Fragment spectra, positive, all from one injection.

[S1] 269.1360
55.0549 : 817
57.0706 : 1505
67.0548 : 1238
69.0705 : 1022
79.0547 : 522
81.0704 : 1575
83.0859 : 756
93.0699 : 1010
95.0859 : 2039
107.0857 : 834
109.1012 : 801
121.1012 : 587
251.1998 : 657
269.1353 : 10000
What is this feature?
Ion formula probably C12H22NaO5+. The call may need more than this one scan. Estimated probability 0.74. Retention 148 s.
Peaks: 55.0549 C4H7+; 57.0706 C4H9+; 67.0548 C5H7+; 69.0705 C5H9+; 79.0547 C6H7+; 81.0704 C6H9+; 83.0859 C6H11+; 93.0699 C7H9+; 95.0859 C7H11+; 107.0857 C8H11+; 109.1012 C8H13+; 121.1012 C9H13+; 269.1353 C12H22NaO5+ (precursor)

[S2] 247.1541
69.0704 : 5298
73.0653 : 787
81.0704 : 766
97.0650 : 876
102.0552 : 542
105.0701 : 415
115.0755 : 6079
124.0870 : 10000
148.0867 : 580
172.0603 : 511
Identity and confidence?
Composition C12H23O5+; not identified further. This ion alone may not settle the call. Estimated probability 0.95. Retention 148 s.
Peaks: 69.0704 C5H9+; 73.0653 C4H9O+; 81.0704 C6H9+; 97.0650 C6H9O+; 105.0701 C8H9+; 115.0755 C6H11O2+

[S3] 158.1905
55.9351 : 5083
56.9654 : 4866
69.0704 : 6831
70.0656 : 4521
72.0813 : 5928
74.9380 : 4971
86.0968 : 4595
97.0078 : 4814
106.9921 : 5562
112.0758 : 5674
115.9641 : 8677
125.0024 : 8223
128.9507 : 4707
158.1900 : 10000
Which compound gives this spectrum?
By mass alone: 86.0968 C5H12N+, 72.0813 C4H10N+. Possible markers: 86.0968 (leucine or isoleucine immonium). Retention 149 s.

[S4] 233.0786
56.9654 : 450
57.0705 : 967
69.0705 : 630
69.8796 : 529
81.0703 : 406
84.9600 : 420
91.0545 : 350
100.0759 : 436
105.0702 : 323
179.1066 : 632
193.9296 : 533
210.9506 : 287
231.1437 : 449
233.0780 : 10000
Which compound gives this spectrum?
Ion formula probably C11H14NaO4+. Retention 149 s.

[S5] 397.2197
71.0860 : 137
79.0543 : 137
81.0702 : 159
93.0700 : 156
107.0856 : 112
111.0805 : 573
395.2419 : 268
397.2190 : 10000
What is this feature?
By mass alone: 111.0805 C7H11O+, 107.0856 C8H11+, 93.0700 C7H9+, 81.0702 C6H9+, 79.0543 C6H7+, 71.0860 C5H11+. Retention 149 s.

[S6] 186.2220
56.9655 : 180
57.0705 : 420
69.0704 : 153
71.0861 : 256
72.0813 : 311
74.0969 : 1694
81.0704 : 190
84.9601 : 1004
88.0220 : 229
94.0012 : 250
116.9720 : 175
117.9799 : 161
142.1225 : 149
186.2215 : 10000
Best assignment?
Ion formula probably C12H28N+. Estimated probability 0.58. Retention 151 s.
Peaks: 57.0705 C4H9+; 69.0704 C5H9+; 71.0861 C5H11+; 72.0813 C4H10N+; 74.0969 C4H12N+; 186.2215 C12H28N+ (precursor)

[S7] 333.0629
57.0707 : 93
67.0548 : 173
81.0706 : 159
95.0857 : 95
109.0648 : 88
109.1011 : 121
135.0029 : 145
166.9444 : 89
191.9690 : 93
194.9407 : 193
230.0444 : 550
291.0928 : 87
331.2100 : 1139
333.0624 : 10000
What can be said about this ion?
By mass alone: 109.1011 C8H13+, 95.0857 C7H11+, 81.0706 C6H9+, 67.0548 C5H7+, 57.0707 C4H9+. Retention 151 s.

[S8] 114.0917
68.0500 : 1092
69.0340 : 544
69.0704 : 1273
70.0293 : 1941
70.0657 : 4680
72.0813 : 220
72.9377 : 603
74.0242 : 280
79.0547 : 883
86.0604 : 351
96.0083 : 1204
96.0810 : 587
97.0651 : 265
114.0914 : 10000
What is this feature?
C6H12NO+; most likely C6H11NO as [M+H]+. No structure assigned. Estimated probability 0.78. Retention 151 s.
Peaks: 68.0500 C4H6N+ (loss of C2H6O); 69.0340 C4H5O+ (loss of C2H7N); 69.0704 C5H9+ (loss of CH3NO); 70.0293 C3H4NO+ (loss of C3H8); 70.0657 C4H8N+ (loss of C2H4O); 72.0813 C4H10N+ (loss of C2H2O); 79.0547 C6H7+ (loss of H2O + NH3); 86.0604 C4H8NO+ (loss of C2H4); 96.0810 C6H10N+ (loss of H2O); 97.0651 C6H9O+ (loss of NH3); 114.0914 C6H12NO+ (precursor)

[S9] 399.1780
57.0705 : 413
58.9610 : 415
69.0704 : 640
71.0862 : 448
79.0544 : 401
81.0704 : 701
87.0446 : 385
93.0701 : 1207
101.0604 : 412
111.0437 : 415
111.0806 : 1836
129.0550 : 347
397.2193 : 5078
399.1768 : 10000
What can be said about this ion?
Ion formula probably C21H28NaO6+. This ion alone may not settle the call. Retention 151 s.

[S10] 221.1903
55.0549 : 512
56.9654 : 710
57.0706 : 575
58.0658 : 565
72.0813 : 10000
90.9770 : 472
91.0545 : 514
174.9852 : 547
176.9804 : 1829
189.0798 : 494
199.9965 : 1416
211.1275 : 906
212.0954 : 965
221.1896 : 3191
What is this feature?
Ion formula probably C15H25O+. The call may need more than this one scan. Much of the strong signal is not assigned to this ion. Retention 152 s.

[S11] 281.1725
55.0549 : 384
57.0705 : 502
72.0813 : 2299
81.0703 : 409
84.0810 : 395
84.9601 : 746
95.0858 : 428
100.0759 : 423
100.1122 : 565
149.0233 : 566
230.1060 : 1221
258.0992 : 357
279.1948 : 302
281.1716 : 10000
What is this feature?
By mass alone: 100.1122 C6H14N+, 100.0759 C5H10NO+, 95.0858 C7H11+, 84.0810 C5H10N+, 81.0703 C6H9+, 72.0813 C4H10N+, 57.0705 C4H9+, 55.0549 C4H7+. Possible markers: 84.0810 (lysine or pipecolate immonium). Retention 152 s.

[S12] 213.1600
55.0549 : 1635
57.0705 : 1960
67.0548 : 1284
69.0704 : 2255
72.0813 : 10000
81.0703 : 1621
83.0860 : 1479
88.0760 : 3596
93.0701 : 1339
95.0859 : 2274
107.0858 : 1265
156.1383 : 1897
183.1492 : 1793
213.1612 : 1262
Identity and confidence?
Ion formula probably C11H21N2O2+. Estimated probability 0.59. Retention 152 s.
Peaks: 55.0549 C4H7+; 57.0705 C4H9+; 67.0548 C5H7+; 69.0704 C5H9+; 72.0813 C4H10N+; 81.0703 C6H9+; 83.0860 C6H11+; 88.0760 C4H10NO+; 93.0701 C7H9+; 95.0859 C7H11+; 107.0858 C8H11+; 156.1383 C9H18NO+ (loss of C2H3NO); 183.1492 C10H19N2O+ (loss of CH2O); 213.1612 C11H21N2O2+ (precursor)

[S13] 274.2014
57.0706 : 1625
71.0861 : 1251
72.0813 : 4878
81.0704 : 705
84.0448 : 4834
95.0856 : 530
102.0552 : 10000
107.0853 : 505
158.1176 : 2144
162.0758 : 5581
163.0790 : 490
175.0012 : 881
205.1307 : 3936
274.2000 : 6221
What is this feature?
C14H28NO4+; most likely C14H27NO4 as [M+H]+. No structure assigned. Estimated probability 0.84. Retention 152 s.
Structure candidates for C14H27NO4 [M+H]+, most likely first: CCCCCC(CC)NC(C(=O)O)C(C)OC(C)=O 0.08; CCCCCC(CC)NC(CCCC(=O)O)C(=O)O 0.05; not listed 0.87
Peaks: 57.0706 C4H9+; 71.0861 C5H11+; 72.0813 C4H10N+; 81.0704 C6H9+; 84.0448 C4H6NO+; 95.0856 C7H11+; 102.0552 C4H8NO2+; 107.0853 C8H11+; 158.1176 C8H16NO2+; 162.0758 C6H12NO4+; 274.2000 C14H28NO4+ (precursor)

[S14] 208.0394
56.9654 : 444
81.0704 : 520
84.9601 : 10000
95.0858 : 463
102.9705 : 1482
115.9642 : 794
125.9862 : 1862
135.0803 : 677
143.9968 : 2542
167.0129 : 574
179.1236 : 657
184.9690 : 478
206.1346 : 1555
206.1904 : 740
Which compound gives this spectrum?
Likely inorganic or metal-containing ion. This scan alone may not settle the call. Estimated probability 0.78. Retention 154 s.

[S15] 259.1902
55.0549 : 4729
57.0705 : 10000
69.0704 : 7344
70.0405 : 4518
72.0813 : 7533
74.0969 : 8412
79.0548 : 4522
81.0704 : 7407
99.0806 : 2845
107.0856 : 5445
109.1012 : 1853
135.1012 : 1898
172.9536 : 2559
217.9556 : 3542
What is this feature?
Ion formula probably C14H27O4+. Estimated probability 0.82. Retention 154 s.
Peaks: 55.0549 C4H7+; 57.0705 C4H9+; 69.0704 C5H9+; 79.0548 C6H7+; 81.0704 C6H9+; 99.0806 C6H11O+; 107.0856 C8H11+; 109.1012 C8H13+; 135.1012 C6H15O3+

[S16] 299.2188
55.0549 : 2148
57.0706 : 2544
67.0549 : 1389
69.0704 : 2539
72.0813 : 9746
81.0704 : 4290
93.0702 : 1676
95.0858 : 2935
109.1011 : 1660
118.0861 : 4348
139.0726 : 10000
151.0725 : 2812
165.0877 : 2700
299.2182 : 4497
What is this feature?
C13H27N6O2+; most likely C13H26N6O2 as [M+H]+. No structure assigned. This scan alone may not settle the call. Estimated probability 0.91. Retention 155 s.
Structure candidates for C13H26N6O2 [M+H]+, most likely first: 2-N,4-N-bis(butoxymethyl)-1,3,5-triazine-2,4,6-triamine, CCCCOCNc1nc(N)nc(NCOCCCC)n1 0.38; 2-N,2-N-bis(butoxymethyl)-1,3,5-triazine-2,4,6-triamine, CCCCOCN(COCCCC)c1nc(N)nc(N)n1 0.20; not listed 0.42
Peaks: 55.0549 C4H7+; 57.0706 C4H9+; 67.0549 C5H7+; 69.0704 C5H9+; 72.0813 C4H10N+; 81.0704 C6H9+; 93.0702 C7H9+; 95.0858 C7H11+; 109.1011 C8H13+; 118.0861 C5H12NO2+; 299.2182 C13H27N6O2+ (precursor)

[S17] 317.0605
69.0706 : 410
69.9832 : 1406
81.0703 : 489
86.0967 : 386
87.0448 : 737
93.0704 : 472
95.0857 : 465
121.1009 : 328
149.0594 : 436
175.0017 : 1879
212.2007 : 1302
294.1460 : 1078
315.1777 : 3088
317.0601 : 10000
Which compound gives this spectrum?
By mass alone: 95.0857 C7H11+, 93.0704 C7H9+, 87.0448 C4H7O2+, 86.0967 C5H12N+, 81.0703 C6H9+, 69.0706 C5H9+. Retention 155 s.

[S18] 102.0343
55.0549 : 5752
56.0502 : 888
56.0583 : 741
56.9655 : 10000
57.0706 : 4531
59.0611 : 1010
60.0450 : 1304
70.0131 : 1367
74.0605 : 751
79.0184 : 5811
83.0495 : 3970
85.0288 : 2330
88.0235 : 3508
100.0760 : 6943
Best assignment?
No annotation. Retention 155 s.

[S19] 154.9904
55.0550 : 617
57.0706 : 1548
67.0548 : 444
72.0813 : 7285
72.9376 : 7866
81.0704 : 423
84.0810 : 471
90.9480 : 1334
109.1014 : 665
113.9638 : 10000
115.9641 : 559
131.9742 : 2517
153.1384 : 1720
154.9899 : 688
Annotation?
Likely iron adduct ion: FeC4H7N2O+. Estimated probability 0.94. Retention 155 s.

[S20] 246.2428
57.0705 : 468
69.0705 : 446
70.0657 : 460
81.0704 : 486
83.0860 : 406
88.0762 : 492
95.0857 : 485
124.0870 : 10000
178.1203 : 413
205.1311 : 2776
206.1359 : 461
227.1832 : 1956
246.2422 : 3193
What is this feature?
C14H32NO2+; most likely C14H28O2 as [M+NH4]+. No structure assigned. Retention 156 s.

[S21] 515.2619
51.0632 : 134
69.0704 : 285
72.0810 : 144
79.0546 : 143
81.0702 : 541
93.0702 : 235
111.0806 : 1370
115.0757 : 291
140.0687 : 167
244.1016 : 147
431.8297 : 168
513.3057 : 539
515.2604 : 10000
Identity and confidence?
By mass alone: 115.0757 C6H11O2+, 111.0806 C7H11O+, 93.0702 C7H9+, 81.0702 C6H9+, 79.0546 C6H7+, 72.0810 C4H10N+, 69.0704 C5H9+. Retention 157 s.

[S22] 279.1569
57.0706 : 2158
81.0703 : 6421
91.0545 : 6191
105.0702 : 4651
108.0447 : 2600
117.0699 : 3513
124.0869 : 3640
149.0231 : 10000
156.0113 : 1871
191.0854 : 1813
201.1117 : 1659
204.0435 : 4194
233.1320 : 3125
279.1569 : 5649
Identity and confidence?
By mass alone: 124.0869 C6H10N3+, 81.0703 C6H9+, 57.0706 C4H9+. Retention 157 s.

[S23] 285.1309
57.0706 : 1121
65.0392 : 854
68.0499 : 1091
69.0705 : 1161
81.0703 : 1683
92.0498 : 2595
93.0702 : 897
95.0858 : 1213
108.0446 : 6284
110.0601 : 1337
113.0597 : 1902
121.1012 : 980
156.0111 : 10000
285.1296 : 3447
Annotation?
Ion formula probably C12H22NaO6+. The call may need more than this one scan. Much of the strong signal is not assigned to this ion. Retention 157 s.

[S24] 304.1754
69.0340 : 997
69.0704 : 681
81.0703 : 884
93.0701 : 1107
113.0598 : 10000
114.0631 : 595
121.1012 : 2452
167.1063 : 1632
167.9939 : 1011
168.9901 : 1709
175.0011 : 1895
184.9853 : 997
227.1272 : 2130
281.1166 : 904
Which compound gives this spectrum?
Ion formula probably C14H26NO6+. Estimated probability 0.81. Retention 158 s.
Peaks: 69.0340 C4H5O+; 69.0704 C5H9+; 81.0703 C6H9+; 93.0701 C7H9+; 113.0598 C6H9O2+; 121.1012 C9H13+; 167.1063 C10H15O2+; 227.1272 C12H19O4+ (loss of C2H7NO2)

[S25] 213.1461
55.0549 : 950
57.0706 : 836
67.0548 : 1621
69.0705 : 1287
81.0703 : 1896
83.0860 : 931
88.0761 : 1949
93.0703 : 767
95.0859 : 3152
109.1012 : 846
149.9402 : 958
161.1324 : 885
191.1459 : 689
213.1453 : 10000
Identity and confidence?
By mass alone: 57.0706 C4H9+. Retention 158 s.

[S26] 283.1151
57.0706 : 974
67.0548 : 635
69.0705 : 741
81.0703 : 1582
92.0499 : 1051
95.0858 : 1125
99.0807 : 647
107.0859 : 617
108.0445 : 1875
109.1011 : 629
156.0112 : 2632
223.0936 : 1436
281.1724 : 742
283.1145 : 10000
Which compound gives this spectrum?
Ion formula probably C12H20NaO6+. This ion alone may not settle the call. Estimated probability 0.71. Retention 159 s.
Peaks: 57.0706 C4H9+; 67.0548 C5H7+; 69.0705 C5H9+; 81.0703 C6H9+; 95.0858 C7H11+; 99.0807 C6H11O+; 107.0859 C8H11+; 109.1011 C8H13+; 223.0936 C10H16NaO4+ (loss of C2H4O2); 283.1145 C12H20NaO6+ (precursor)

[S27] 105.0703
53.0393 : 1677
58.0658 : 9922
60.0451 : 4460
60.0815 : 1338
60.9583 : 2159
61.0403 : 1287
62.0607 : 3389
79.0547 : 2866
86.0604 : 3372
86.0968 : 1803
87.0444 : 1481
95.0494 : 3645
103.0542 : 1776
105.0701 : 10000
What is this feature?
By mass alone: 103.0542 C8H7+, 79.0547 C6H7+, 53.0393 C4H5+. Retention 159 s.

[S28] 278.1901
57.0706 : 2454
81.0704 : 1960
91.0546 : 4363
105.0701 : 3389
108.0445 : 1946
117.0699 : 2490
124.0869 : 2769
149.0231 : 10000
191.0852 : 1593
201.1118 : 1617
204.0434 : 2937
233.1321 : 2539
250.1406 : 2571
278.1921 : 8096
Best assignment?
Composition C20H24N+; not identified further. Retention 160 s.

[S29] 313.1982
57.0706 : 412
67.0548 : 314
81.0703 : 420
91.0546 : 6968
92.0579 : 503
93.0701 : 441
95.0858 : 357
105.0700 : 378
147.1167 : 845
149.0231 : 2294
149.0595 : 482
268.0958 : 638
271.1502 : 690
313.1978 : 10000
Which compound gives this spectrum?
C15H30NaO5+; most likely C15H30O5 as [M+Na]+. No structure assigned. This ion alone may not settle the call. Estimated probability 0.76. Retention 161 s.
Peaks: 57.0706 C4H9+; 67.0548 C5H7+; 81.0703 C6H9+; 91.0546 C7H7+; 93.0701 C7H9+; 95.0858 C7H11+; 105.0700 C8H9+; 147.1167 C11H15+; 313.1978 C15H30NaO5+ (precursor)

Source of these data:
Mass spectrometer: Q Exactive Plus
Study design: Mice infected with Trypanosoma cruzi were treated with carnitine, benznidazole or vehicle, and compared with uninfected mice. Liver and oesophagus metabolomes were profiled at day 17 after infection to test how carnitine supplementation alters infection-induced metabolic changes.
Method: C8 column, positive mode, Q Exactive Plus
Run type: blank
Title: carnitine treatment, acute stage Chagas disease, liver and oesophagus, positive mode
